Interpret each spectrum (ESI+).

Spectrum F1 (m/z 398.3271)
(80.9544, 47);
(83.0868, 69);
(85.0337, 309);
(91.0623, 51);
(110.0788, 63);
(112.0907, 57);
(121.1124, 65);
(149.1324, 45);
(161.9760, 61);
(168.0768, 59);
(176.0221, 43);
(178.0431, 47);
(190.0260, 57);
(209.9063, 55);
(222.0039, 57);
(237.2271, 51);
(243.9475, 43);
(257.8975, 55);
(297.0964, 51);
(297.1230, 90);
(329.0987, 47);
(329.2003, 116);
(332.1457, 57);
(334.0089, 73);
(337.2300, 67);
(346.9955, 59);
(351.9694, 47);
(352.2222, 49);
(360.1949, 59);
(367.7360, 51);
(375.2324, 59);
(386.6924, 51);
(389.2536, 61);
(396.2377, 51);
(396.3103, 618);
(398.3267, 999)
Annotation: Tentative composition C23H44NO4+. It comes off at 5.7 min.

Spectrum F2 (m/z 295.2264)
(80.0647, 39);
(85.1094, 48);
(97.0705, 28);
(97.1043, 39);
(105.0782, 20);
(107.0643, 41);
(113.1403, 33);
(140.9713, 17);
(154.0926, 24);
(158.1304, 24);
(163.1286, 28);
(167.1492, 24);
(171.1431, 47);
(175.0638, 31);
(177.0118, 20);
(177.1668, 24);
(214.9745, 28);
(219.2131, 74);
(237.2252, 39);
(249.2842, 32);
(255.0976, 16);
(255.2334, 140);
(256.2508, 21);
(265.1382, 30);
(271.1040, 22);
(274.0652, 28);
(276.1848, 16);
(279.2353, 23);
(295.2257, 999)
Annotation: Tentative composition C18H31O3+. This scan alone may not settle the call. It comes off at 5.7 min.

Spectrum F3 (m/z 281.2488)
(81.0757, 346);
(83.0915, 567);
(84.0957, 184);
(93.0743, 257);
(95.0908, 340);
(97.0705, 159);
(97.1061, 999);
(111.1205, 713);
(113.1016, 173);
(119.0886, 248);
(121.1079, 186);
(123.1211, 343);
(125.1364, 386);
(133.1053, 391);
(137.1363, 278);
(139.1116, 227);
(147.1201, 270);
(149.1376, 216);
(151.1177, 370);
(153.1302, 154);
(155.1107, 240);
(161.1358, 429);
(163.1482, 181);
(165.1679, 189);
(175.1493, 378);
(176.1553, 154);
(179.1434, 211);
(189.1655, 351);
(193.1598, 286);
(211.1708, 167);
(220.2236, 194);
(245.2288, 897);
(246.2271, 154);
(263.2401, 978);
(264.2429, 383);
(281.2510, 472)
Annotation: Composition C18H33O2+; not identified further. This scan alone may not settle the call. Much of the strong signal is not assigned to this ion. It comes off at 5.9 min.

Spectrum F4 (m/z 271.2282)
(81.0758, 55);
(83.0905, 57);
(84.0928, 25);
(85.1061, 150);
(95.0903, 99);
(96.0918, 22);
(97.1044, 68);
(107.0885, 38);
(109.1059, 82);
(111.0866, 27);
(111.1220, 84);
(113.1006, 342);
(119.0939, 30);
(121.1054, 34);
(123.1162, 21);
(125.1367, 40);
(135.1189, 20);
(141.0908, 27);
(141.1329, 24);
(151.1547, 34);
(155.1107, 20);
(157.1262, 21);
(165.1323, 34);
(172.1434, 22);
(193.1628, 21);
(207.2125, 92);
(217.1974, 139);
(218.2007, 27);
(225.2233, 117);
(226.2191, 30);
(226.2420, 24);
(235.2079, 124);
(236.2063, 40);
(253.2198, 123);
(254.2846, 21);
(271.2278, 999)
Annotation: Tentative composition C16H31O3+. This scan alone may not settle the call. It comes off at 5.8 min.

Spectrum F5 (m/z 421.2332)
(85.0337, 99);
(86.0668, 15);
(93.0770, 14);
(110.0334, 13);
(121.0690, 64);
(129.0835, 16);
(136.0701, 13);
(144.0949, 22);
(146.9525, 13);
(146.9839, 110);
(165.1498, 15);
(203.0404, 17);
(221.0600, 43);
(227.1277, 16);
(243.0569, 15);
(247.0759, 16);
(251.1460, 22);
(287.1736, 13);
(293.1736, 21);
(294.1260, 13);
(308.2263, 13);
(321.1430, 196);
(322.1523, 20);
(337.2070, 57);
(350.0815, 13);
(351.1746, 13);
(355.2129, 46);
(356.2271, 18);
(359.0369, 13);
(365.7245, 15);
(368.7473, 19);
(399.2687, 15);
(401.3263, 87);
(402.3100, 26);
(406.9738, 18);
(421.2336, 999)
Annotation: Tentatively Tri(butoxyethyl)phosphate, CCCCOCCOP(=O)(OCCOCCCC)OCCOCCCC (C18H39O7P, [M+Na]+). It comes off at 5.9 min.

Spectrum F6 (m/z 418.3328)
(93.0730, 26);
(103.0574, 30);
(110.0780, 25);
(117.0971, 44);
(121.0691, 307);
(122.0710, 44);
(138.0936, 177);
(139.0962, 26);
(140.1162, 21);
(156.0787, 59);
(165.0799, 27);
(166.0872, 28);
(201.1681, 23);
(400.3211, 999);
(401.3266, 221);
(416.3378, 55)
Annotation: C26H44NO3+; most likely C26H43NO3 as [M+H]+. No structure assigned. It comes off at 5.9 min.
Annotated peaks: m/z 400.3211 C26H42NO2+ loss of H2O
Possible structures for C26H43NO3 [M+H]+ (probability): 7% CC1C2CCC3(O)C(CC4C3CC(O)C3CC(O)CCC34C)C2CN2CCCCC12; 93% none of these

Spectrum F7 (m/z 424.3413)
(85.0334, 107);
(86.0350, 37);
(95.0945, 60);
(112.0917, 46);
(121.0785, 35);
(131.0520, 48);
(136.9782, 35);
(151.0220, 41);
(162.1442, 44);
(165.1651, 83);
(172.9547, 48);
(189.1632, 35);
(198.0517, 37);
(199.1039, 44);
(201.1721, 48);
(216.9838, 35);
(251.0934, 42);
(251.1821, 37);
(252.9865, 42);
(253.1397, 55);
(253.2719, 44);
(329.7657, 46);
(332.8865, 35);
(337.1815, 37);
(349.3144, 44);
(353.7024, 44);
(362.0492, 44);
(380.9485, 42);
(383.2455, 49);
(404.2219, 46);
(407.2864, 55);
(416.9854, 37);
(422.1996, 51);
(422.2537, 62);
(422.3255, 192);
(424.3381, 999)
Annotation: Composition C25H46NO4+; not identified further. This scan alone may not settle the call. It comes off at 5.9 min.

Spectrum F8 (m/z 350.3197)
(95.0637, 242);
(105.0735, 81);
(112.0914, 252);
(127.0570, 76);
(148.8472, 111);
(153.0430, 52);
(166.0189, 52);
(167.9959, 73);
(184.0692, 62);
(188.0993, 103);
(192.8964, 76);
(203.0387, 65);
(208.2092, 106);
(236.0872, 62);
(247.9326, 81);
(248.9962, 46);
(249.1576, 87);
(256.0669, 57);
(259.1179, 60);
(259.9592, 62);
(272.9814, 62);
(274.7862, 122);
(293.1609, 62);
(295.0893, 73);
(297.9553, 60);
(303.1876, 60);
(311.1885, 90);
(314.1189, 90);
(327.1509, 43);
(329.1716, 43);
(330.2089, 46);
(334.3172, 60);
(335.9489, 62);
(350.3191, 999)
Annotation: Tentative composition C21H40N3O+. This scan alone may not settle the call. It comes off at 5.7 min.

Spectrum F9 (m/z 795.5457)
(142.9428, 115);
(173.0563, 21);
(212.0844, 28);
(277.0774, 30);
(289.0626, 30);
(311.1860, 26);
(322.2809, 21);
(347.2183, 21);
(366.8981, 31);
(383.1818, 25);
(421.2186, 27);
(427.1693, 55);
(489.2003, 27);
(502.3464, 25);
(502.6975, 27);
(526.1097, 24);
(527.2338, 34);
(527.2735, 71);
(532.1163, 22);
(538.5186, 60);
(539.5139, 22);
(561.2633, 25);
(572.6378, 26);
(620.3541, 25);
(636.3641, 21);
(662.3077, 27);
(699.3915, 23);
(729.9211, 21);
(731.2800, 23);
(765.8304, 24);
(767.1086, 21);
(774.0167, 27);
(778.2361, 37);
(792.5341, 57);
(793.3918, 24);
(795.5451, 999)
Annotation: Tentative composition C39H80NaO14+. Another ion of the same compound would help confirm this. It comes off at 5.7 min.

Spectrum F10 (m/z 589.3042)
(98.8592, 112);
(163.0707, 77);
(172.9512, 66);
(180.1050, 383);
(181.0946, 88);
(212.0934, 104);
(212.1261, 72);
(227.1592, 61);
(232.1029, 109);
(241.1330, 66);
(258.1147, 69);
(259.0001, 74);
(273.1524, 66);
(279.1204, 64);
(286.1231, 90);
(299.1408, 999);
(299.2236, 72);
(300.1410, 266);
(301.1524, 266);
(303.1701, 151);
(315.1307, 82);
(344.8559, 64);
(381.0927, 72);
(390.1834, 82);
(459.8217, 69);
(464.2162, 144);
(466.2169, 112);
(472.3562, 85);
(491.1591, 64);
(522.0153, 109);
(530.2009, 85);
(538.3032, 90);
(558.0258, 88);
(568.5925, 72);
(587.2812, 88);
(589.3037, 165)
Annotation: C33H41N4O6+; most likely C33H40N4O6 as [M+H]+. No structure assigned. This scan alone may not settle the call. It comes off at 5.9 min.
Annotated peaks: m/z 163.0707 C5H11N2O4+; m/z 212.0934 C10H14NO4+; m/z 241.1330 C15H17N2O+; m/z 286.1231 C20H16NO+; m/z 300.1410 C21H18NO+; m/z 303.1701 C17H23N2O3+; m/z 315.1307 C12H19N4O6+; m/z 390.1834 C23H24N3O3+ loss of C10H17NO3; m/z 464.2162 C26H30N3O5+ loss of C7H11NO; m/z 589.3037 C33H41N4O6+ precursor
Possible structures for C33H40N4O6 [M+H]+ (probability): 19% C=CC1=C(C)C(Cc2[nH]c(Cc3[nH]c(CC4NC(=O)C(C)=C4C=C)c(C)c3CCC(=O)O)c(CCC(=O)O)c2C)NC1=O; 81% none of these

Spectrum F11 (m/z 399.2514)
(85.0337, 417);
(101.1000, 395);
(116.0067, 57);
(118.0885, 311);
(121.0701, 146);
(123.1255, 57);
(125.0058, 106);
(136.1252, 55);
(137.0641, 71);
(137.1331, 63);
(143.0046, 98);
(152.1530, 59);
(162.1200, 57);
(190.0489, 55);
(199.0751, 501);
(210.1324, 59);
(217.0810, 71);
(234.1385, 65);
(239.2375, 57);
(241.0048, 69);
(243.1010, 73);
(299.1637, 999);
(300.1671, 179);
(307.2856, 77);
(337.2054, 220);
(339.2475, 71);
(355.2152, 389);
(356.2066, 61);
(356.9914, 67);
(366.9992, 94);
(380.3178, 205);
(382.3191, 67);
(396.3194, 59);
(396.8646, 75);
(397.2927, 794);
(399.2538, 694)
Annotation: Tentatively Tri(butoxyethyl)phosphate, CCCCOCCOP(=O)(OCCOCCCC)OCCOCCCC (C18H39O7P, [M+H]+). It comes off at 5.9 min.

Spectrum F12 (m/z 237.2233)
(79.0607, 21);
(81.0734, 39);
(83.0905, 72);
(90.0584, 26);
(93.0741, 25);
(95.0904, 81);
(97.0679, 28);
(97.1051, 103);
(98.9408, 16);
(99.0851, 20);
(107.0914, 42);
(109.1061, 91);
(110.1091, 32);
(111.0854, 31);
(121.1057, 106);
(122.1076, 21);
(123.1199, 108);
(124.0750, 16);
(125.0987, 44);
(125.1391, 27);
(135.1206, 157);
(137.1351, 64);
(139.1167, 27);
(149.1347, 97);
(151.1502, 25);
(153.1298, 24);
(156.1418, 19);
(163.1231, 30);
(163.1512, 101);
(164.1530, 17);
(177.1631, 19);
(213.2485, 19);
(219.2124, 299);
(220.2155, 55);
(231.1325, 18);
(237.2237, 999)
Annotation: Composition C16H29O+; not identified further. It comes off at 5.7 min.

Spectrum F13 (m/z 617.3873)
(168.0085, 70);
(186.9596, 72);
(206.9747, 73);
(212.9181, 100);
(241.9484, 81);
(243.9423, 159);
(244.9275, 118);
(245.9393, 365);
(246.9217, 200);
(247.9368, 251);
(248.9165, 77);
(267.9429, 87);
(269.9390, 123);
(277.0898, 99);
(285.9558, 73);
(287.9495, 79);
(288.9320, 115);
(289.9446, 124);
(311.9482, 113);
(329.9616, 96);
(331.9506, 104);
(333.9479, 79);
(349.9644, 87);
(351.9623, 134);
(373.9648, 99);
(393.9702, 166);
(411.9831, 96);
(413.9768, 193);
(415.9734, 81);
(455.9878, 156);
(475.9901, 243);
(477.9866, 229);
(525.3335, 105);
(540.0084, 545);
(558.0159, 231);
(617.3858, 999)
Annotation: Tentative composition C30H58NaO11+. The call may need more than this one scan. Much of the strong signal is not assigned to this ion. It comes off at 5.8 min.

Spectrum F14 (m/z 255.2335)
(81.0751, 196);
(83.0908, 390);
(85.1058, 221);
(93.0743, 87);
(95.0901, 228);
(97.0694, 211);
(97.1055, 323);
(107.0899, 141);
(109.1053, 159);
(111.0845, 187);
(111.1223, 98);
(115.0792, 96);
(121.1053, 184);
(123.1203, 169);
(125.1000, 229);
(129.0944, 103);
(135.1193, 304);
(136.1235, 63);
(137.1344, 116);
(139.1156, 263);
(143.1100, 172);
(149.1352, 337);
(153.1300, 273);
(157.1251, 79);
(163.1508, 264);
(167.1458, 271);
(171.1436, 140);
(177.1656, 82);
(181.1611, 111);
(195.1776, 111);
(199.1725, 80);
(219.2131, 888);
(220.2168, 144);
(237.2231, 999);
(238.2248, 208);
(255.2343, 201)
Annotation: A weak lead: FA 16:1, C16H30O2, [M+H]+. Much of the strong signal is not assigned to this ion. It comes off at 5.6 min.

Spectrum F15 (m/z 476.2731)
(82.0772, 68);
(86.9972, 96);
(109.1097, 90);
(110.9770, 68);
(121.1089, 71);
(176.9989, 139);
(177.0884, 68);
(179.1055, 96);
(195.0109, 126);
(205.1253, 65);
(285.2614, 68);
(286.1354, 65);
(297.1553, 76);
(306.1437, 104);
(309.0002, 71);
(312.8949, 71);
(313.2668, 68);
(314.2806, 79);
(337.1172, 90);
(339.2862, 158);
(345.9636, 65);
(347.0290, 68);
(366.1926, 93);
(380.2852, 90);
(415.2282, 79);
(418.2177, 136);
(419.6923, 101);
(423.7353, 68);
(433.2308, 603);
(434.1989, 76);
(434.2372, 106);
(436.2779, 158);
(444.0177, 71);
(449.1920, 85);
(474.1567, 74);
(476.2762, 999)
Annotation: Composition C21H44NNaO7P+; not identified further. This scan alone may not settle the call. It comes off at 5.9 min.

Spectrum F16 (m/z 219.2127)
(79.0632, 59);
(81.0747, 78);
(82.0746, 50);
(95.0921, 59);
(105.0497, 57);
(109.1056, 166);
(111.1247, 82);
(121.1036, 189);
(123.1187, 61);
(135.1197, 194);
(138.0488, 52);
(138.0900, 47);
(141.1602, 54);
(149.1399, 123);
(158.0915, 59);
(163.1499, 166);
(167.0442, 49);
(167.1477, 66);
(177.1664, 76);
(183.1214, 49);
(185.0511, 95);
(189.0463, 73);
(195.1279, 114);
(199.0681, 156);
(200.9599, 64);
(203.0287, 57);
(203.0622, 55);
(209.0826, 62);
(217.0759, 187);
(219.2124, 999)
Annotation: Composition C16H27+; not identified further. This scan alone may not settle the call. Much of the strong signal is not assigned to this ion. It comes off at 5.7 min.

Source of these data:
Organism or sample type: Homo sapiens
Acquired on: impact
Preparation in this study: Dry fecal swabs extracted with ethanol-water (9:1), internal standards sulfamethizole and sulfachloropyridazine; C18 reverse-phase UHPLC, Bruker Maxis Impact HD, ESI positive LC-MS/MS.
Run details: method: C18 reverse phase, ESI positive, Maxis Impact HD; clinical group: healthy; time: day 18; material: feces; extract: ethanol-water (9:1)
Title: Malawi Legume Study
